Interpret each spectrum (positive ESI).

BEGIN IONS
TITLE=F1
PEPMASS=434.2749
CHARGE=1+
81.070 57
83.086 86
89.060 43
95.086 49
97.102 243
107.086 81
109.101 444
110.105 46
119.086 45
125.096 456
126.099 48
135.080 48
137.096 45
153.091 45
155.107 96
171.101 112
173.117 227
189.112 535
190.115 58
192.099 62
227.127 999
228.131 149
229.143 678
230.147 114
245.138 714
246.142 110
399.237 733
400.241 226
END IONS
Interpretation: Ion C21H40NO8+, likely [M+NH4]+ of C21H36O8; structure open. Eluted at 4.3 min.
Fragment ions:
  81.070 = C6H9+
  83.086 = C6H11+
  89.060 = C4H9O2+
  95.086 = C7H11+
  97.102 = C7H13+
  107.086 = C8H11+
  109.101 = C8H13+
  119.086 = C9H11+
  125.096 = C8H13O+
  135.080 = C9H11O+
  137.096 = C9H13O+
  153.091 = C9H13O2+
  155.107 = C9H15O2+
  171.101 = C9H15O3+
  173.117 = C9H17O3+
  189.112 = C9H17O4+
  227.127 = C12H19O4+
  229.143 = C12H21O4+
  245.138 = C12H21O5+
  399.237 = C21H35O7+

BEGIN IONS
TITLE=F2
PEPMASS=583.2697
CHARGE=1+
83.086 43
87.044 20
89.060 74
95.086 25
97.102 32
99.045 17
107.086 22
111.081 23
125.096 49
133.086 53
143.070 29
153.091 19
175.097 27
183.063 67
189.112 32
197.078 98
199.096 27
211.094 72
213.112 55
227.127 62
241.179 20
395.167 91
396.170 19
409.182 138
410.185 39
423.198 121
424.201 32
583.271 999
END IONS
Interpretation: Tentative composition C27H44NaO12+. Eluted at 4.4 min.
Fragment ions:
  83.086 = C6H11+
  87.044 = C4H7O2+
  89.060 = C4H9O2+
  95.086 = C7H11+
  97.102 = C7H13+
  99.045 = C5H7O2+
  107.086 = C8H11+
  111.081 = C7H11O+
  125.096 = C8H13O+
  143.070 = C7H11O3+
  153.091 = C9H13O2+
  175.097 = C8H15O4+
  183.063 = C7H12NaO4+
  189.112 = C9H17O4+
  197.078 = C8H14NaO4+
  199.096 = C10H15O4+
  211.094 = C9H16NaO4+
  213.112 = C11H17O4+
  227.127 = C12H19O4+
  241.179 = C14H25O3+
  395.167 = C18H28NaO8+
  409.182 = C19H30NaO8+
  423.198 = C20H32NaO8+
  583.271 = C27H44NaO12+ precursor

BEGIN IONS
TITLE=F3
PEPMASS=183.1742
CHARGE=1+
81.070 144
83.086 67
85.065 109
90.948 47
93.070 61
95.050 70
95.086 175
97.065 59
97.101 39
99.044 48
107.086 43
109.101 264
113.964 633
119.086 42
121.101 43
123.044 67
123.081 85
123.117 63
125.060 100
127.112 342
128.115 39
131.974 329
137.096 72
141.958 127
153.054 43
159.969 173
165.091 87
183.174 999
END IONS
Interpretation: Ion C12H23O+, likely [M+H]+ of C12H22O; structure open. Eluted at 4.3 min.

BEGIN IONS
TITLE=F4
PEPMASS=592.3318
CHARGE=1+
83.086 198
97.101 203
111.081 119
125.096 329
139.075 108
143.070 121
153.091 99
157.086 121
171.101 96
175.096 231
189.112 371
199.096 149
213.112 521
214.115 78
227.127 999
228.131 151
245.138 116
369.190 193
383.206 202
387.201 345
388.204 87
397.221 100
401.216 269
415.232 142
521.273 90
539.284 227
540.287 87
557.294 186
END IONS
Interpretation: Tentative composition C28H50NO12+. Eluted at 4.6 min.
Fragment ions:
  83.086 = C6H11+
  97.101 = C7H13+
  111.081 = C7H11O+
  125.096 = C8H13O+
  139.075 = C8H11O2+
  143.070 = C7H11O3+
  153.091 = C9H13O2+
  157.086 = C8H13O3+
  171.101 = C9H15O3+
  175.096 = C8H15O4+
  189.112 = C9H17O4+
  199.096 = C10H15O4+
  213.112 = C11H17O4+
  227.127 = C12H19O4+
  245.138 = C12H21O5+
  369.190 = C19H29O7+
  383.206 = C20H31O7+
  387.201 = C19H31O8+
  397.221 = C21H33O7+
  401.216 = C20H33O8+
  415.232 = C21H35O8+
  521.273 = C28H41O9+
  539.284 = C28H43O10+
  557.294 = C28H45O11+

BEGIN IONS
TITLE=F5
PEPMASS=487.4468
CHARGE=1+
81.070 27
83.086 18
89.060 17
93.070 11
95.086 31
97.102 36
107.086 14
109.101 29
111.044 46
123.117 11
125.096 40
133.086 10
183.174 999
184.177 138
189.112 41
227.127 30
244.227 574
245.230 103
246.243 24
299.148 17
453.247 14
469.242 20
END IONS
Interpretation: Possibly a dimer of the ion at 244.227. Formula candidates: C28H59N2O4+ (score 0.46, explains 78%). Eluted at 4.5 min.

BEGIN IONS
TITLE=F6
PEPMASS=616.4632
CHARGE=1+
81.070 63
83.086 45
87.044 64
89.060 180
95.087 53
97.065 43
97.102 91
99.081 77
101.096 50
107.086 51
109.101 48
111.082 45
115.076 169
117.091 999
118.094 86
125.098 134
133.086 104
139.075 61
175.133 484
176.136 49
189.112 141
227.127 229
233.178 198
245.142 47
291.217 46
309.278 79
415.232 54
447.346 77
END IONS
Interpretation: Tentatively PPG (10), CC(O)COC(C)COC(C)COC(C)COC(C)COC(C)COC(C)COC(C)COC(C)COC(C)CO (C30H62O11, [M+NH4]+). Eluted at 4.6 min.
Fragment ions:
  81.070 = C6H9+
  83.086 = C6H11+
  87.044 = C4H7O2+
  89.060 = C4H9O2+
  97.065 = C6H9O+
  97.102 = C7H13+
  99.081 = C6H11O+
  101.096 = C6H13O+
  107.086 = C8H11+
  109.101 = C8H13+
  115.076 = C6H11O2+
  117.091 = C6H13O2+
  139.075 = C8H11O2+
  175.133 = C9H19O3+
  189.112 = C9H17O4+
  227.127 = C12H19O4+
  233.178 = C15H23NO+•
  291.217 = C15H31O5+
  309.278 = C20H37O2+
Candidates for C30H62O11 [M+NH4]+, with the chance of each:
  66% PPG (10), CC(O)COC(C)COC(C)COC(C)COC(C)COC(C)COC(C)COC(C)COC(C)COC(C)CO
  7% CC(O)COC(C)COC(C)COC(C)COC(C)COCC(C)OCC(C)OCC(C)OCC(C)OCC(C)O
  27% something else

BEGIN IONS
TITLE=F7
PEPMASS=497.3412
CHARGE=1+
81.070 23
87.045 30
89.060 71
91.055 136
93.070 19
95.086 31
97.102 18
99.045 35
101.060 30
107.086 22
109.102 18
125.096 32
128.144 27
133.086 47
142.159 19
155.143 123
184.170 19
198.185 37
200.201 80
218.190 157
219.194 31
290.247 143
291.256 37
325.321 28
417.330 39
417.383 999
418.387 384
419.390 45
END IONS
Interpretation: Precursor loses SO3 to 417.383. Fragments with one fitting formula: 91.055 C7H7+, 89.060 C4H9O2+. Eluted at 4.3 min.

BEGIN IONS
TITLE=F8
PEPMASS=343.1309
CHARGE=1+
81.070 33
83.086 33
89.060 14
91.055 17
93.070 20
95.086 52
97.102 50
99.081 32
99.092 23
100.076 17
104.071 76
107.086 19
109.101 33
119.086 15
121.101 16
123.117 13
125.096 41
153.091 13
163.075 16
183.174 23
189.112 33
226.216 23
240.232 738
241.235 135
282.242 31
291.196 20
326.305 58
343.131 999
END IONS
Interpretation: Fragments with one fitting formula: 125.096 C8H13O+, 104.071 C4H10NO2+, 97.102 C7H13+, 95.086 C7H11+. Eluted at 4.6 min.

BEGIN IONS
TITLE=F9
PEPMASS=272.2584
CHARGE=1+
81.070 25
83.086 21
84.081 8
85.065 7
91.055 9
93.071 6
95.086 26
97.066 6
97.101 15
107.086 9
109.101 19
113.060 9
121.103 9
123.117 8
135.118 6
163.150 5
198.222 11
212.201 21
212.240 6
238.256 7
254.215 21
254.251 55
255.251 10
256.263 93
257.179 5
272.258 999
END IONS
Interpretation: Composition C16H34NO2+; not identified further. Eluted at 4.3 min.

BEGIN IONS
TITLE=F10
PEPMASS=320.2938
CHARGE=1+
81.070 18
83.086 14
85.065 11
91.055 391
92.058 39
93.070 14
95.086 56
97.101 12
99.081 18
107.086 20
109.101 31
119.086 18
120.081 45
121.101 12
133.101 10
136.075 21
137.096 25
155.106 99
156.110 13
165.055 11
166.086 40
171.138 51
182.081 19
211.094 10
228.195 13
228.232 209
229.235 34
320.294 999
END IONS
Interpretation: Tentative composition C21H38NO+. Eluted at 4.3 min.
Fragment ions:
  81.070 = C6H9+
  91.055 = C7H7+
  95.086 = C7H11+
  99.081 = C6H11O+
  107.086 = C8H11+
  109.101 = C8H13+
  119.086 = C9H11+
  120.081 = C8H10N+
  136.075 = C8H10NO+
  137.096 = C9H13O+
  228.232 = C14H30NO+
  320.294 = C21H38NO+ precursor

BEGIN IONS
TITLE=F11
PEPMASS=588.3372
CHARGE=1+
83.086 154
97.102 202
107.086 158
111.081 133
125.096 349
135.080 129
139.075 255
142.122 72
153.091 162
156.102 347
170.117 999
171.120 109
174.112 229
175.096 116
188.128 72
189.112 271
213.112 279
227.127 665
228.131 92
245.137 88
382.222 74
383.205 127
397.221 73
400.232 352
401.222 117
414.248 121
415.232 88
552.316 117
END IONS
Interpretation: Tentative composition C29H50NO11+. Eluted at 4.4 min.
Fragment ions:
  83.086 = C6H11+
  97.102 = C7H13+
  107.086 = C8H11+
  111.081 = C7H11O+
  125.096 = C8H13O+
  135.080 = C9H11O+
  139.075 = C8H11O2+
  142.122 = C8H16NO+
  153.091 = C9H13O2+
  156.102 = C8H14NO2+
  170.117 = C9H16NO2+
  174.112 = C8H16NO3+
  175.096 = C8H15O4+
  188.128 = C9H18NO3+
  189.112 = C9H17O4+
  213.112 = C11H17O4+
  227.127 = C12H19O4+
  245.137 = C12H21O5+
  382.222 = C20H32NO6+
  383.205 = C20H31O7+
  397.221 = C21H33O7+
  400.232 = C20H34NO7+
  414.248 = C21H36NO7+
  415.232 = C21H35O8+
  552.316 = C29H46NO9+

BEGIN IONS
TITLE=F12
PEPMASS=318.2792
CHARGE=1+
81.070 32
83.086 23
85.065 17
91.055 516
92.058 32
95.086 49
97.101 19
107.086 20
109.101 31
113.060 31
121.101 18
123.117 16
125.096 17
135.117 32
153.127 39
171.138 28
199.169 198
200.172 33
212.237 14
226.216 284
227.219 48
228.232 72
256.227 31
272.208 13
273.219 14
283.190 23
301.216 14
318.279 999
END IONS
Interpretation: Tentative composition C21H36NO+. Eluted at 4.5 min.
Fragment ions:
  81.070 = C6H9+
  83.086 = C6H11+
  91.055 = C7H7+
  95.086 = C7H11+
  109.101 = C8H13+
  135.117 = C10H15+
  153.127 = C10H17O+
  226.216 = C14H28NO+
  228.232 = C14H30NO+
  318.279 = C21H36NO+ precursor

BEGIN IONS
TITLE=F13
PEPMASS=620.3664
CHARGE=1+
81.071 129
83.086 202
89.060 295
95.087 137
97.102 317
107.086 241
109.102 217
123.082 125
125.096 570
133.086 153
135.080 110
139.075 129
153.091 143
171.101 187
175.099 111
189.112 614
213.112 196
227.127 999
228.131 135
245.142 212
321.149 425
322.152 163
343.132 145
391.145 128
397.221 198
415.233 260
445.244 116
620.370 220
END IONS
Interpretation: Tentative composition C30H54NO12+. A better scan would help confirm this. Eluted at 4.6 min.
Fragment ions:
  83.086 = C6H11+
  89.060 = C4H9O2+
  97.102 = C7H13+
  107.086 = C8H11+
  109.102 = C8H13+
  125.096 = C8H13O+
  135.080 = C9H11O+
  139.075 = C8H11O2+
  153.091 = C9H13O2+
  171.101 = C9H15O3+
  175.099 = C11H13NO+•
  189.112 = C9H17O4+
  213.112 = C11H17O4+
  227.127 = C12H19O4+
  245.142 = C15H19NO2+•
  321.149 = C21H21O3+
  391.145 = C16H25NO10+•
  397.221 = C21H33O7+
  415.233 = C21H35O8+
  445.244 = C22H37O9+
  620.370 = C30H54NO12+ precursor

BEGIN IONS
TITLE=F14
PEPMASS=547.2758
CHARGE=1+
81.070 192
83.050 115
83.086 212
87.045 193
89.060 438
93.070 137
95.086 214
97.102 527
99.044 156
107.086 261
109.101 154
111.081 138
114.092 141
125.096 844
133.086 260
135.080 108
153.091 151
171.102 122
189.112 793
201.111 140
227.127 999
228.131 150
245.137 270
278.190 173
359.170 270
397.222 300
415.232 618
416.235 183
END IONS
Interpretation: Precursor loses C5H8O4 to 415.232. Fragments with one fitting formula: 171.102 C9H15O3+, 135.080 C9H11O+, 125.096 C8H13O+, 114.092 C6H12NO+, 111.081 C7H11O+, 109.101 C8H13+, 107.086 C8H11+, 99.044 C5H7O2+, 97.102 C7H13+, 95.086 C7H11+, 93.070 C7H9+, 89.060 C4H9O2+, 87.045 C4H7O2+, 83.086 C6H11+, 83.050 C5H7O+, 81.070 C6H9+. Eluted at 4.4 min.

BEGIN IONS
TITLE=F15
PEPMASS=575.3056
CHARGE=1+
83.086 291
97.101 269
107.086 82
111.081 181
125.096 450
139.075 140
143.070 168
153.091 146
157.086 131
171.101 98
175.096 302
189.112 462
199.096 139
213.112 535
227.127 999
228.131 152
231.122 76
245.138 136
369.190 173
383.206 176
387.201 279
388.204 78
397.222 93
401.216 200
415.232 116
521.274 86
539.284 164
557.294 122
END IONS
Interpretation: Tentative composition C28H47O12+. Eluted at 4.6 min.
Fragment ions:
  83.086 = C6H11+
  97.101 = C7H13+
  107.086 = C8H11+
  111.081 = C7H11O+
  125.096 = C8H13O+
  139.075 = C8H11O2+
  143.070 = C7H11O3+
  153.091 = C9H13O2+
  157.086 = C8H13O3+
  171.101 = C9H15O3+
  175.096 = C8H15O4+
  189.112 = C9H17O4+
  199.096 = C10H15O4+
  213.112 = C11H17O4+
  227.127 = C12H19O4+
  231.122 = C11H19O5+
  245.138 = C12H21O5+
  369.190 = C19H29O7+
  383.206 = C20H31O7+
  387.201 = C19H31O8+
  397.222 = C21H33O7+
  401.216 = C20H33O8+
  415.232 = C21H35O8+
  521.274 = C28H41O9+
  539.284 = C28H43O10+
  557.294 = C28H45O11+

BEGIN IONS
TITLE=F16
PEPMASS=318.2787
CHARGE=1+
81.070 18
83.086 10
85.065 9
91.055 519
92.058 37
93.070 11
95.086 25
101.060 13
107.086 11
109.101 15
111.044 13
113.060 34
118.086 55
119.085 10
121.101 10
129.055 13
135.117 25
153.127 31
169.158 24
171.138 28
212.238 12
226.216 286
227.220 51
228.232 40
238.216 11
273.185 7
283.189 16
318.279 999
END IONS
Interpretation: Ion C21H36NO+, likely [M]+ of C21H36NO; structure open. Eluted at 4.6 min.
Fragment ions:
  91.055 = C7H7+
  95.086 = C7H11+
  135.117 = C10H15+
  153.127 = C10H17O+
  169.158 = C11H21O+
  226.216 = C14H28NO+
  228.232 = C14H30NO+
  318.279 = C21H36NO+ precursor
Candidates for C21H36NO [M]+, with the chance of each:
  20% CC(=O)CCCCCCCCCC[N+](C)(C)Cc1ccccc1 (in silico)
  3% benzyl-dodecanoyl-dimethylazanium, CCCCCCCCCCCC(=O)[N+](C)(C)Cc1ccccc1
  77% something else

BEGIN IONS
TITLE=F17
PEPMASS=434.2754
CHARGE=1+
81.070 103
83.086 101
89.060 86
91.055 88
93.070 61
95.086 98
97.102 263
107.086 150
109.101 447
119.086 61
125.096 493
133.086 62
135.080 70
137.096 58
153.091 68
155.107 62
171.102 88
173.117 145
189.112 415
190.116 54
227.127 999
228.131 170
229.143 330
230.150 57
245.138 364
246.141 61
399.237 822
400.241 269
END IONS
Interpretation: Ion C21H40NO8+, likely [M+NH4]+ of C21H36O8; structure open. Eluted at 4.4 min.
Fragment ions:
  81.070 = C6H9+
  83.086 = C6H11+
  89.060 = C4H9O2+
  91.055 = C7H7+
  93.070 = C7H9+
  95.086 = C7H11+
  97.102 = C7H13+
  107.086 = C8H11+
  109.101 = C8H13+
  119.086 = C9H11+
  125.096 = C8H13O+
  135.080 = C9H11O+
  137.096 = C9H13O+
  153.091 = C9H13O2+
  155.107 = C9H15O2+
  171.102 = C9H15O3+
  173.117 = C9H17O3+
  189.112 = C9H17O4+
  227.127 = C12H19O4+
  229.143 = C12H21O4+
  245.138 = C12H21O5+
  399.237 = C21H35O7+

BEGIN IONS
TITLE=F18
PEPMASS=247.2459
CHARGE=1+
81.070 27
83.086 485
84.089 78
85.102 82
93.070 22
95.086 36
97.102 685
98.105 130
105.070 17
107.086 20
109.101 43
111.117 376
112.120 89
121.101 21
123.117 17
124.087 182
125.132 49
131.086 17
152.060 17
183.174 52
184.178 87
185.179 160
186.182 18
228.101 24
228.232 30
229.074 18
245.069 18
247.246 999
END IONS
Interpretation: Unassigned. Eluted at 4.3 min.

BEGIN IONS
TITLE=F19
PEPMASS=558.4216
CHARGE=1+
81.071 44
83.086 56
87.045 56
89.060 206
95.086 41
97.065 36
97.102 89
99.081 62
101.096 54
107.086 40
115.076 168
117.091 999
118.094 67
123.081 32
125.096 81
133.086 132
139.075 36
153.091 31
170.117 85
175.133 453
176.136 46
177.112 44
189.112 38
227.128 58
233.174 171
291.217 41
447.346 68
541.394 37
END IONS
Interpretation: Tentatively PPG (9), CC(O)COC(C)COC(C)COC(C)COC(C)COC(C)COC(C)COC(C)COC(C)CO or a related isomer (C27H56O10, [M+NH4]+). Eluted at 4.3 min.
Fragment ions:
  81.071 = C6H9+
  83.086 = C6H11+
  87.045 = C4H7O2+
  89.060 = C4H9O2+
  95.086 = C7H11+
  97.102 = C7H13+
  99.081 = C6H11O+
  101.096 = C6H13O+
  107.086 = C8H11+
  115.076 = C6H11O2+
  117.091 = C6H13O2+
  125.096 = C8H13O+
  170.117 = C9H16NO2+
  175.133 = C9H19O3+
  177.112 = C8H17O4+
  227.128 = C12H19O4+
  233.174 = C12H25O4+
  291.217 = C15H31O5+
Candidates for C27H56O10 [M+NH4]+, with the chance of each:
  35% PPG (9), CC(O)COC(C)COC(C)COC(C)COC(C)COC(C)COC(C)COC(C)COC(C)CO
  65% something else

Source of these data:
Source given for the study: environmental samples
Acquired on: Q Exactive
Material: surface swab
Setting: roommates apartment
Extract: 50% ethanol swab
Data set: MS Human Habitat Group 4
